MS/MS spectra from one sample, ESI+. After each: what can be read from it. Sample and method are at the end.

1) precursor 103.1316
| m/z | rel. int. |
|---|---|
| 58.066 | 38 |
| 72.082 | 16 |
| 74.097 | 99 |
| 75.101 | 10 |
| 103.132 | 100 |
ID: [M+H]+ of C6H15N; best candidate, uncertain: Triethylamine, CCN(CC)CC. The selected precursor is its M+1 isotope peak. Confidence 0.68. Observed at 1.2 min. Energy setting: 35.

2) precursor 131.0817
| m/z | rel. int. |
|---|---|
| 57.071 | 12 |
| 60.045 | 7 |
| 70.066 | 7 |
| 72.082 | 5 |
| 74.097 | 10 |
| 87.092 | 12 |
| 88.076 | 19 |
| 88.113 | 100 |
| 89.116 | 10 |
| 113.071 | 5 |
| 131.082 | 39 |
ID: Likely formula C5H10N2O2 ([M+H]+, ion C5H11N2O2+). The spectrum may be mixed. Observed at 1.2 min. Energy setting: 35.

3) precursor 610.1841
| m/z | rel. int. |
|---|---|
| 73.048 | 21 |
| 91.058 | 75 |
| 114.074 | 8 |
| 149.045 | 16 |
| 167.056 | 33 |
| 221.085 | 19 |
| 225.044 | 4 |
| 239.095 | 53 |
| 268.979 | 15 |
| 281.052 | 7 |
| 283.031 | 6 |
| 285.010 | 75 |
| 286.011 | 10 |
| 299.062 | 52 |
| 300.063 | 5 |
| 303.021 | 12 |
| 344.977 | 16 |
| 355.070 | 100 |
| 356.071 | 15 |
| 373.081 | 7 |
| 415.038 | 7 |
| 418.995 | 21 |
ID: Likely siloxane background ion. Confidence 0.95. Observed at 1.2 min. Energy setting: 35.

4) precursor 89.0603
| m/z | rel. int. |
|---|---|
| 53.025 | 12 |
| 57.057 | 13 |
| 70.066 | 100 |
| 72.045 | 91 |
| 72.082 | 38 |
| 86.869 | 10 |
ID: No confident match or formula. The spectrum may be mixed. Observed at 1.1 min. Energy setting: 35.

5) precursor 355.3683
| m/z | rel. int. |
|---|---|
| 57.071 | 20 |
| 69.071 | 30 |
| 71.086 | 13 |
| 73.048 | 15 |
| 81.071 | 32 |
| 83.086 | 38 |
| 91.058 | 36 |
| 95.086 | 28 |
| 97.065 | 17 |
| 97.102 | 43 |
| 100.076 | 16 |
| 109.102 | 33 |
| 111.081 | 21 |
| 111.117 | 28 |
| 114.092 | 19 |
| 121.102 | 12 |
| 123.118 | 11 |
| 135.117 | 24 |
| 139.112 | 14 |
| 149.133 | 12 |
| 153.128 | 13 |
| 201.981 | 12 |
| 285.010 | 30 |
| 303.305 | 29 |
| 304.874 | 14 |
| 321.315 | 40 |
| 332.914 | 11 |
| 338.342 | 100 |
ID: Tentatively the lipid FA 22:1 amide (C22H43NO, [M+NH4]+). Confidence 0.82. Observed at 1.2 min. Energy setting: 35.
Peak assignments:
  57.071 C4H9+
  69.071 C5H9+
  71.086 C5H11+
  81.071 C6H9+
  83.086 C6H11+
  95.086 C7H11+
  97.065 C6H9O+
  97.102 C7H13+
  100.076 C5H10NO+
  109.102 C8H13+
  111.081 C7H11O+
  111.117 C8H15+
  114.092 C6H12NO+
  121.102 C9H13+
  123.118 C9H15+
  135.117 C10H15+
  139.112 C9H15O+
  149.133 C11H17+
  153.128 C10H17O+
  338.342 C22H44NO+ loss of NH3

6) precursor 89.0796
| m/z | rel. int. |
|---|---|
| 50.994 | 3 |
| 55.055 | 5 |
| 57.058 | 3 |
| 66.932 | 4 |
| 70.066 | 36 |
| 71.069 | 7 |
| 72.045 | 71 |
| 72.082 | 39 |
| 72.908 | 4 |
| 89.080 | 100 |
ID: Unknown. The spectrum may be mixed. Observed at 1.1 min. Energy setting: 35.

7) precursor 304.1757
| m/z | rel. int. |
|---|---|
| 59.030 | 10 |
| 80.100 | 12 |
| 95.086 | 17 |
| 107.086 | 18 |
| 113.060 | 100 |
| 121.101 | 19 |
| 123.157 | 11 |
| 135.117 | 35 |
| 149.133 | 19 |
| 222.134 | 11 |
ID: [M+NH4]+ of C14H22O6; best candidate, uncertain: C=C(C)C(=O)OCCOCCOCCOC(=O)C(=C)C. Confidence 0.63. Observed at 1.1 min. Energy setting: 35.
Peak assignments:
  95.086 C7H11+
  107.086 C8H11+
  113.060 C6H9O2+
  121.101 C9H13+
  135.117 C10H15+
  149.133 C11H17+
  222.134 C9H20NO5+ loss of C5H6O
Chance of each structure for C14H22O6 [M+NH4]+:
  C=C(C)C(=O)OCCOCCOCCOC(=O)C(=C)C 0.63
  none of these 0.37

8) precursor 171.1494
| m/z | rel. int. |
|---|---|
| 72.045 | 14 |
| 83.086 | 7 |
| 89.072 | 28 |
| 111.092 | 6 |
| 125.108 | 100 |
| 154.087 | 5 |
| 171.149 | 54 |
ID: Likely formula C9H18N2O ([M+H]+, ion C9H19N2O+). Confidence 0.81. The spectrum may be mixed. Observed at 1.1 min. Energy setting: 35.
Peak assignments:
  72.045 C3H6NO+ loss of C6H13N
  83.086 C6H11+ loss of C3H8N2O
  89.072 C3H9N2O+ loss of C6H10
  111.092 C6H11N2+ loss of C3H8O
  125.108 C7H13N2+ loss of C2H6O
  171.149 C9H19N2O+ precursor

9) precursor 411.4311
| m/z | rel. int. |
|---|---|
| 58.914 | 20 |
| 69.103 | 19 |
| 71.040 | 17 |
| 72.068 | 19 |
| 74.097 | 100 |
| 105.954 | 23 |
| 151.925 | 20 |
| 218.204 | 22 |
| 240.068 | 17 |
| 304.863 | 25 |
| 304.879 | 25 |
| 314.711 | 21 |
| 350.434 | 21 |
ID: Low-mass fragments fit 74.097 C4H12N+. Candidate ion formulas, none certain: C26H55N2O+ (score 0.15, explains 29%). Observed at 1.1 min. Energy setting: 35.

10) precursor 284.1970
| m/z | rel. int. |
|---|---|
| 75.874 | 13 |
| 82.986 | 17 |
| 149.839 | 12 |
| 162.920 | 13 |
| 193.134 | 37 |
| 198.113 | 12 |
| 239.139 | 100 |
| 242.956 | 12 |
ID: Best ion formula, uncertain: C14H26N3O3+. A better scan would help confirm this. Confidence 0.84. Observed at 1.1 min. Energy setting: 35.
Peak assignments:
  193.134 C11H17N2O+ loss of C3H9NO2
  198.113 C10H16NO3+ loss of C4H10N2
  239.139 C12H19N2O3+ loss of C2H7N

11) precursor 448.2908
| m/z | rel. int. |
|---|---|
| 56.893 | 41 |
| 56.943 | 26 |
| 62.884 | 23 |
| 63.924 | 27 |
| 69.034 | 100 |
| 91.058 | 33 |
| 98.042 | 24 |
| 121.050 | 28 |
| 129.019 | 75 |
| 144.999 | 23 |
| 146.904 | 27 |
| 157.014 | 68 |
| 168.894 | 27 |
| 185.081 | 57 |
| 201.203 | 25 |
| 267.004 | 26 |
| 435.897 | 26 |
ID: Best ion formula, uncertain: C22H42NO8+. Confidence 0.61. Observed at 1.2 min. Energy setting: 35.
Peak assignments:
  69.034 C4H5O+
  121.050 C4H9O4+
  129.019 C5H5O4+
  144.999 CH5O8+
  157.014 C6H5O5+
  185.081 C9H13O4+

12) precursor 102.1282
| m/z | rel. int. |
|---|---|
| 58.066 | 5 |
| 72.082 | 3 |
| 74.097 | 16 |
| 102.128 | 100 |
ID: [M+H]+ of C6H15N; best candidate, uncertain: Triethylamine, CCN(CC)CC. Confidence 0.55. Observed at 1.2 min. Energy setting: 35.
Peak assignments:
  58.066 C3H8N+ loss of C3H8
  72.082 C4H10N+ loss of C2H6
  74.097 C4H12N+ loss of C2H4
  102.128 C6H16N+ precursor
Chance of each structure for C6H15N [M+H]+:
  Triethylamine, CCN(CC)CC 0.55
  none of these 0.45

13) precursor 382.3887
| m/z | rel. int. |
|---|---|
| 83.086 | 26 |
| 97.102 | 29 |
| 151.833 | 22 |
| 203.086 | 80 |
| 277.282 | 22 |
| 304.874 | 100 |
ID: Low-mass fragments fit 97.102 C7H13+, 83.086 C6H11+. Observed at 1.2 min. Energy setting: 35.

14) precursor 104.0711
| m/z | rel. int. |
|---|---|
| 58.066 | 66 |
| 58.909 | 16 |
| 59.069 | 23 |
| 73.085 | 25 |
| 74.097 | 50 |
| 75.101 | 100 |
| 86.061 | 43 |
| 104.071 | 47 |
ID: The ion is C4H10NO2+. Observed at 1.1 min. Energy setting: 35.

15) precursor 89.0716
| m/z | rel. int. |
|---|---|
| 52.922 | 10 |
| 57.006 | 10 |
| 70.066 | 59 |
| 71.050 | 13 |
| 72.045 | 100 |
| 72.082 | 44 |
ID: Likely formula C3H8N2O ([M+H]+, ion C3H9N2O+). The spectrum may be mixed. Observed at 1.1 min. Energy setting: 35.

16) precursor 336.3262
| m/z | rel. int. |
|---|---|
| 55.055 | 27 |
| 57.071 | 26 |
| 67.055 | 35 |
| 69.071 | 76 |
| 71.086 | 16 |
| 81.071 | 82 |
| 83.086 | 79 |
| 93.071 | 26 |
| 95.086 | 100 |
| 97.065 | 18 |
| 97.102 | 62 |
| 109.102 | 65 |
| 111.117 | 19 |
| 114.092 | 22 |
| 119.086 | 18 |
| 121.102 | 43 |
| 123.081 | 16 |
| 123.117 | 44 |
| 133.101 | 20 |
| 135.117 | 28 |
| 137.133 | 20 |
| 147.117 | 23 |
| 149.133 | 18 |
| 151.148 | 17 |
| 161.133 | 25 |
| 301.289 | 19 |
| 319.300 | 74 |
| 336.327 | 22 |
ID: Tentatively the lipid FA 22:2 amide (C22H41NO, [M+H]+). Confidence 0.91. Observed at 1.1 min. Energy setting: 35.
Peak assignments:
  55.055 C4H7+
  57.071 C4H9+
  67.055 C5H7+
  69.071 C5H9+
  71.086 C5H11+
  81.071 C6H9+
  83.086 C6H11+
  93.071 C7H9+
  95.086 C7H11+
  97.065 C6H9O+
  97.102 C7H13+
  109.102 C8H13+
  111.117 C8H15+
  114.092 C6H12NO+
  119.086 C9H11+
  121.102 C9H13+
  123.081 C8H11O+
  123.117 C9H15+
  133.101 C10H13+
  135.117 C10H15+
  137.133 C10H17+
  147.117 C11H15+
  149.133 C11H17+
  151.148 C11H19+
  161.133 C12H17+
  301.289 C22H37+ loss of H2O + NH3
  319.300 C22H39O+ loss of NH3
  336.327 C22H42NO+ precursor

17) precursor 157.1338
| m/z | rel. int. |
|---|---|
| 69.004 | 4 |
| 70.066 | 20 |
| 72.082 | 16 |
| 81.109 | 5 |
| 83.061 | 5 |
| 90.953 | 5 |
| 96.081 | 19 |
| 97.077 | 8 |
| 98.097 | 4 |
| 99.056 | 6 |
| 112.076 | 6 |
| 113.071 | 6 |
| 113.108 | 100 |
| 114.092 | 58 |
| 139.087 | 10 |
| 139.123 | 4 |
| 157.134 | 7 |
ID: Likely formula C8H16N2O ([M+H]+, ion C8H17N2O+). Confidence 0.83. Observed at 1.1 min. Energy setting: 35.
Peak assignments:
  70.066 C4H8N+ loss of C4H9NO
  72.082 C4H10N+ loss of C4H7NO
  83.061 C4H7N2+ loss of C4H10O
  96.081 C6H10N+ loss of C2H7NO
  97.077 C5H9N2+ loss of C3H8O
  98.097 C6H12N+ loss of C2H5NO
  99.056 C4H7N2O+ loss of C4H10
  112.076 C6H10NO+ loss of C2H7N
  113.071 C5H9N2O+ loss of C3H8
  113.108 C6H13N2+ loss of C2H4O
  114.092 C6H12NO+ loss of C2H5N
  139.123 C8H15N2+ loss of H2O
  157.134 C8H17N2O+ precursor

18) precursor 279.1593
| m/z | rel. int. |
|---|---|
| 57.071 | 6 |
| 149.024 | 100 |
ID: Likely formula C16H22O4 ([M+H]+, ion C16H23O4+). Confidence 1.00. Observed at 1.1 min. Energy setting: 35.
Peak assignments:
  57.071 C4H9+
  149.024 C8H5O3+
Chance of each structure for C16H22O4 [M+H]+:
  Dibutyl phthalate, CCCCOC(=O)c1ccccc1C(=O)OCCCC 0.30
  Diisobutyl phthalate, CC(C)COC(=O)c1ccccc1C(=O)OCC(C)C 0.08
  none of these 0.62

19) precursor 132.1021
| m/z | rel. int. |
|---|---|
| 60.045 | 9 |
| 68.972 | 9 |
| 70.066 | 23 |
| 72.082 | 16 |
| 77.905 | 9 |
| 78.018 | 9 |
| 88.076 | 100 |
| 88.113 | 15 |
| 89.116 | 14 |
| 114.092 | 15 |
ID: Likely formula C6H13NO2 ([M+H]+, ion C6H14NO2+). Confidence 0.83. Observed at 1.2 min. Energy setting: 35.
Peak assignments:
  60.045 C2H6NO+ loss of C4H8O
  70.066 C4H8N+ loss of C2H6O2
  72.082 C4H10N+ loss of C2H4O2
  88.076 C4H10NO+ loss of C2H4O
  88.113 C5H14N+ loss of CO2
  114.092 C6H12NO+ loss of H2O
Chance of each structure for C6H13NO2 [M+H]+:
  4-(2-Hydroxyethyl)morpholine, OCCN1CCOCC1 0.17
  none of these 0.83

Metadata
Source: Bacteroides fragilis
Instrument: Thermo Q-Exactive HF
Material: microbial cells
Method: HILIC-HRMS
Treatment: 13C-labelled inulin tracer
Strain: ATCC 25285
Time: 24 h
Data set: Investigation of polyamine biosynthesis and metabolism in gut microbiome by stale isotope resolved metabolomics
